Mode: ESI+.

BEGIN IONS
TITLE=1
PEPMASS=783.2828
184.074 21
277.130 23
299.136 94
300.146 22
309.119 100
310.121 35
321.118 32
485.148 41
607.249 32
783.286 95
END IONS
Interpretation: Mass differences fit C6H8O6 to 607.249. No formula scored well. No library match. It comes off at 437 s.

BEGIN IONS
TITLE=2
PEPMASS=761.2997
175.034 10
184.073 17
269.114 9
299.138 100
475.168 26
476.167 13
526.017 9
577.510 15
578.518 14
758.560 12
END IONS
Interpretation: Assigned ions: 476.167 C27H26NO7+, 184.073 C12H10NO+, 175.034 C5H7N2O5+. Best ion formula, uncertain: C39H45N4O12+. Class: Tetrapyrroles and derivatives. It comes off at 423 s.
Ranked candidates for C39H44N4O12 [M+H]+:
22% Bilirubin glucuronide, C=CC1=C(C)C(=Cc2[nH]c(Cc3[nH]c(C=C4NC(=O)C(C)=C4C=C)c(C)c3CCC(=O)O)c(CCC(=O)OC3OC(C(=O)O)C(O)C(O)C3O)c2C)NC1=O
10% mono(glucosyluronic acid)bilirubin, C=CC1=C(C)C(=Cc2[nH]c(Cc3[nH]c(C=C4NC(=O)C(C)=C4C=C)c(C)c3CCC(=O)OC3OC(C(=O)O)C(O)C(O)C3O)c(CCC(=O)O)c2C)NC1=O
6% C=CC1=C(C)C(=Cc2[nH]c(Cc3[nH]c(C=C4NC(=O)C(C)=C4C=C)c(C)c3CCC(=O)O)c(CCC(=O)OC3C(O)OC(C(=O)O)C(O)C3O)c2C)NC1=O
5% C=CC1=C(C)C(=CC2=NC(Cc3[nH]c(C=C4NC(=O)C(C)=C4C=C)c(C)c3CCC(=O)OC3OC(C(=O)O)C(O)C(O)C3O)C(CCC(=O)O)=C2C)NC1=O
57% not listed

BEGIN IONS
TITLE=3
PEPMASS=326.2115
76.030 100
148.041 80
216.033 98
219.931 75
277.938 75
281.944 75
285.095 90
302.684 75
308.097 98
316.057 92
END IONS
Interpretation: Best ion formula, uncertain: C18H32NO2S+. This scan alone may not settle the call. It comes off at 431 s.

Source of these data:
Sample origin: Mus musculus
MS platform: maXis
Study: CalTech murine model autism study
